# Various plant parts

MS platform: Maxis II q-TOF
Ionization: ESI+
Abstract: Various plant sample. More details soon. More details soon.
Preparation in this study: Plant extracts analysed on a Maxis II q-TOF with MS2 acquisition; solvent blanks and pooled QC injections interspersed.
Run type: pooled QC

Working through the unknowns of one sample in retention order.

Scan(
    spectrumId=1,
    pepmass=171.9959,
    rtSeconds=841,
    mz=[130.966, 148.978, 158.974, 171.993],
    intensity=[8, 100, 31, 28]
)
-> Reads as inorganic or metal-containing ion. Confidence 0.80.

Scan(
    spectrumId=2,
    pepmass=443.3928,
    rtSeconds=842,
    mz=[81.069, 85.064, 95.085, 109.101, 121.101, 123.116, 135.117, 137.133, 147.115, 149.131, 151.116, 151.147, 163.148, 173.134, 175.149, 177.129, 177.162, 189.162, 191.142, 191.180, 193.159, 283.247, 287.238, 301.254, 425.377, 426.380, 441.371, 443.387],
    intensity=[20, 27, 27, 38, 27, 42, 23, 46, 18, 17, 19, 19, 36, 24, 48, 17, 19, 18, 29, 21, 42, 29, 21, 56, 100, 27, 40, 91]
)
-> Ion formula C30H51O2+; adduct and structure open. A better scan would help confirm this. Confidence 0.98.
Annotated peaks: 81.069 C6H9+; 85.064 C5H9O+; 95.085 C7H11+; 109.101 C8H13+; 121.101 C9H13+; 123.116 C9H15+; 135.117 C10H15+; 137.133 C10H17+; 147.115 C11H15+; 149.131 C11H17+; 151.147 C11H19+; 163.148 C12H19+; 175.149 C13H19+; 177.129 C12H17O+; 177.162 C13H21+; 189.162 C14H21+; 191.142 C13H19O+; 191.180 C14H23+; 193.159 C13H21O+; 287.238 C20H31O+ (loss of C10H20O); 301.254 C21H33O+ (loss of C9H18O); 425.377 C30H49O+ (loss of H2O); 443.387 C30H51O2+ precursor

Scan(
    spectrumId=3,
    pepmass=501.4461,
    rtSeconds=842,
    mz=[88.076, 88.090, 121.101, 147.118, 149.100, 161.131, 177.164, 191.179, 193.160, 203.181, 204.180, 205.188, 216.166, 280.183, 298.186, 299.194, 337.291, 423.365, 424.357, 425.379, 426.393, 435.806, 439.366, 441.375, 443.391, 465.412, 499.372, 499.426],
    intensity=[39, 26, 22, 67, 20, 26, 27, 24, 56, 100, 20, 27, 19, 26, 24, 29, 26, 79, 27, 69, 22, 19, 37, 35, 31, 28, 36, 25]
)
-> Small ions: 88.076 C4H10NO+. No formula scored well. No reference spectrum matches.

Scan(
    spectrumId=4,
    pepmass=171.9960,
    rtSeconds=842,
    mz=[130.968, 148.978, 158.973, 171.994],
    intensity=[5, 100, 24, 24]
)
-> Reads as inorganic or metal-containing ion. Confidence 0.80.

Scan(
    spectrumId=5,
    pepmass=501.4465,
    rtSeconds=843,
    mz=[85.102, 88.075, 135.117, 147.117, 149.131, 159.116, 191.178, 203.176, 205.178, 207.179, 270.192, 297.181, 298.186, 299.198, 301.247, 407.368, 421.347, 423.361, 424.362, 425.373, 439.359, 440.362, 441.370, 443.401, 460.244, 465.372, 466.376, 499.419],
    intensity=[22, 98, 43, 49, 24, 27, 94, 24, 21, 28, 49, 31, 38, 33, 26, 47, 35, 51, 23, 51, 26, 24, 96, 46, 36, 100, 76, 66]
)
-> Small ions: 88.075 C4H10NO+, 85.102 C6H13+. No formula scored well. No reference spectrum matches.

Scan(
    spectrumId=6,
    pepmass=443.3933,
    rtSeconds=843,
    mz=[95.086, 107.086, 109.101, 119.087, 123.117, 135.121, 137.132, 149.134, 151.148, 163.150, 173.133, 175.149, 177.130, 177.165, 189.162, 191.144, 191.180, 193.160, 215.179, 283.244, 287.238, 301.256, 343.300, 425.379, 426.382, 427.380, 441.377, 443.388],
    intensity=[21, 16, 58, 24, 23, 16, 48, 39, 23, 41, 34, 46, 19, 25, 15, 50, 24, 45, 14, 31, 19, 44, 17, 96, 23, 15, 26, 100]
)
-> Ion formula C30H51O2+; adduct and structure open. A better scan would help confirm this. Confidence 0.97.
Annotated peaks: 95.086 C7H11+; 107.086 C8H11+; 109.101 C8H13+; 123.117 C9H15+; 137.132 C10H17+; 149.134 C11H17+; 151.148 C11H19+; 173.133 C13H17+; 175.149 C13H19+; 177.165 C13H21+; 189.162 C14H21+; 191.144 C13H19O+; 191.180 C14H23+; 193.160 C13H21O+; 215.179 C16H23+; 283.244 C21H31+ (loss of C9H20O2); 287.238 C20H31O+ (loss of C10H20O); 343.300 C24H39O+ (loss of C6H12O); 425.379 C30H49O+ (loss of H2O); 443.388 C30H51O2+ precursor

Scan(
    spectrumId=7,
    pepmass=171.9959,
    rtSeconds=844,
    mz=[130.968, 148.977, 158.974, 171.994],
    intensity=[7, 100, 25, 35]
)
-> Reads as inorganic or metal-containing ion. Confidence 0.80.

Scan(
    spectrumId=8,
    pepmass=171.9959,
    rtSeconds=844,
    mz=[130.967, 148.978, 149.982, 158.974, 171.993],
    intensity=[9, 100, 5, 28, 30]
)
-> Reads as inorganic or metal-containing ion. Confidence 0.80.

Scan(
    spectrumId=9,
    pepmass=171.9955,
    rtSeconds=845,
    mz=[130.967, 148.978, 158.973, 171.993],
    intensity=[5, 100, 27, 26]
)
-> Reads as inorganic or metal-containing ion. Confidence 0.80.

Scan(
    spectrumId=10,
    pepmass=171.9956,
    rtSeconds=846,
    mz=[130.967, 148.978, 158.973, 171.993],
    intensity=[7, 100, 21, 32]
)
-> Reads as inorganic or metal-containing ion. Confidence 0.80.

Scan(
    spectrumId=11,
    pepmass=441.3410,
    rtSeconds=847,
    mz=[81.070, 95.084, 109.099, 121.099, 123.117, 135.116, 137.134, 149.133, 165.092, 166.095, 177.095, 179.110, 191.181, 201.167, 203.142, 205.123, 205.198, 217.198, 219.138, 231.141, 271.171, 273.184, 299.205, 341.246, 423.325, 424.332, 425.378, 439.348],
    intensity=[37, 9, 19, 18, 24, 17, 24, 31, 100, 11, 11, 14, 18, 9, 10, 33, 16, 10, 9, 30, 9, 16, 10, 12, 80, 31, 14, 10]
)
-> Ion C29H45O3+, likely [M+H]+ of C29H44O3; structure open. Likely class: Prenol lipids. Confidence 0.77.
Candidates for C29H44O3 [M+H]+, with the chance of each: 0.18 Vatiquinone, CC(C)=CCCC(C)=CCCC(C)=CCCC(C)(O)CCC1=C(C)C(=O)C(C)=C(C)C1=O; 0.06 13'-hydroxy-alpha-tocotrienol, CC(=CCCC(C)=CCCC(C)=CCCC1(C)CCc2c(C)c(O)c(C)c(C)c2O1)CO; 0.76 none of these
Annotated peaks: 81.070 C6H9+; 95.084 C7H11+; 109.099 C8H13+; 121.099 C9H13+; 123.117 C9H15+; 135.116 C10H15+; 137.134 C10H17+; 149.133 C11H17+; 165.092 C10H13O2+; 191.181 C14H23+; 203.142 C14H19O+; 205.123 C13H17O2+; 219.138 C14H19O2+; 271.171 C18H23O2+ (loss of C11H22O); 273.184 C18H25O2+ (loss of C11H20O); 341.246 C23H33O2+ (loss of C6H12O); 423.325 C29H43O2+ (loss of H2O)

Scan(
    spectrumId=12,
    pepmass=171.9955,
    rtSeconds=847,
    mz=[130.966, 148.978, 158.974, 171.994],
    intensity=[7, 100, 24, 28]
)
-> Reads as inorganic or metal-containing ion. Confidence 0.80.

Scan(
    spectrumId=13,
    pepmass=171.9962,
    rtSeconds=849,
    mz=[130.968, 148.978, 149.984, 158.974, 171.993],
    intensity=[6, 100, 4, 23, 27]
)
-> Reads as inorganic or metal-containing ion. Confidence 0.80.

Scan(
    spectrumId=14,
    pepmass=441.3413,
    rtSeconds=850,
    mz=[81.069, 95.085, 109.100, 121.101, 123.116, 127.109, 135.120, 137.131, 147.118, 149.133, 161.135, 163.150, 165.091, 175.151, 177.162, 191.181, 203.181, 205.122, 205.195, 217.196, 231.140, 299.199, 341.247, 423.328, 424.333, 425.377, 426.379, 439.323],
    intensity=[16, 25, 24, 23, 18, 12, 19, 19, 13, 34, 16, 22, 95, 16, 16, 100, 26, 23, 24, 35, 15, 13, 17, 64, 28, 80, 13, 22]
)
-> Ion C29H45O3+, likely [M+H]+ of C29H44O3; structure open. Likely class: Prenol lipids. Confidence 0.75.
Candidates for C29H44O3 [M+H]+, with the chance of each: 0.18 Vatiquinone, CC(C)=CCCC(C)=CCCC(C)=CCCC(C)(O)CCC1=C(C)C(=O)C(C)=C(C)C1=O; 0.06 13'-hydroxy-alpha-tocotrienol, CC(=CCCC(C)=CCCC(C)=CCCC1(C)CCc2c(C)c(O)c(C)c(C)c2O1)CO; 0.76 none of these
Annotated peaks: 81.069 C6H9+; 95.085 C7H11+; 109.100 C8H13+; 121.101 C9H13+; 123.116 C9H15+; 137.131 C10H17+; 147.118 C11H15+; 149.133 C11H17+; 165.091 C10H13O2+; 177.162 C13H21+; 191.181 C14H23+; 203.181 C15H23+; 205.122 C13H17O2+; 205.195 C15H25+; 217.196 C16H25+; 231.140 C15H19O2+; 299.199 C20H27O2+ (loss of C9H18O); 341.247 C23H33O2+ (loss of C6H12O); 423.328 C29H43O2+ (loss of H2O)

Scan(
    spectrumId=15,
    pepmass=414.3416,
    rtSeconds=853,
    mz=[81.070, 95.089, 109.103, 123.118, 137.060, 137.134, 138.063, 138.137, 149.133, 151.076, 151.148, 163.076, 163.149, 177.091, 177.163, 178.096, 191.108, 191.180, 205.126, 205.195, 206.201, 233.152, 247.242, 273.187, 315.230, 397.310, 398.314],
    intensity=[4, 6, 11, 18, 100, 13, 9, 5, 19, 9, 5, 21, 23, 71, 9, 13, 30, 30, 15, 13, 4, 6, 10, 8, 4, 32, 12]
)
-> [M+NH4]+ of C27H40O2; a weak lead is delta-Tocotrienol, CC(C)=CCCC(C)=CCCC(C)=CCCC1(C)CCc2cc(O)cc(C)c2O1 or something close to it. Likely class: Prenol lipids. Confidence 0.69.
Candidates for C27H40O2 [M+NH4]+, with the chance of each: 0.13 delta-Tocotrienol, CC(C)=CCCC(C)=CCCC(C)=CCCC1(C)CCc2cc(O)cc(C)c2O1; 0.05 CC(C)=CCCC(C)=CCCC(C)=CCCC1(C)CCc2cc(O)c(C)cc2O1; 0.04 CC(C)=CCCC(C)=CCCC(C)=CCCC1(C)CCc2c(ccc(O)c2C)O1; 0.03 CC(C)=CCCC(C)=CCCC(C)=CCCC1(C)CCc2c(C)ccc(O)c2O1; 0.75 none of these
Annotated peaks: 81.070 C6H9+; 109.103 C8H13+; 123.118 C9H15+; 137.060 C8H9O2+; 137.134 C10H17+; 149.133 C11H17+; 151.076 C9H11O2+; 151.148 C11H19+; 163.076 C10H11O2+; 163.149 C12H19+; 177.091 C11H13O2+; 177.163 C13H21+; 191.108 C12H15O2+; 191.180 C14H23+; 205.195 C15H25+; 233.152 C15H21O2+ (loss of C12H23N); 247.242 C18H31+ (loss of C9H13NO2); 273.187 C18H25O2+ (loss of C9H19N); 315.230 C21H31O2+ (loss of C6H13N); 397.310 C27H41O2+ (loss of NH3)

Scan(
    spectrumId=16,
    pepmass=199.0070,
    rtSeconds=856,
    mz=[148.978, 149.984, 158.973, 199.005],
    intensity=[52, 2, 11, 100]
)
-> Reads as inorganic or metal-containing ion. Confidence 0.80.

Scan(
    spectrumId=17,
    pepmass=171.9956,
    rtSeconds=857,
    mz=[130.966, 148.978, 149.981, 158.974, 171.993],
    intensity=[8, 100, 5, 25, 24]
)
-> Reads as inorganic or metal-containing ion. Confidence 0.80.

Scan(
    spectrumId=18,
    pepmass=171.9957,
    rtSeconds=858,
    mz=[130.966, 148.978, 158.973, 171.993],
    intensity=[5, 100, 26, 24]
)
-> Reads as inorganic or metal-containing ion. Confidence 0.80.

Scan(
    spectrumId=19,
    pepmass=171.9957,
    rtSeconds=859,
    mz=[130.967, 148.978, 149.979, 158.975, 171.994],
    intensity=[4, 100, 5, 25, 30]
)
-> Reads as inorganic or metal-containing ion. Confidence 0.80.
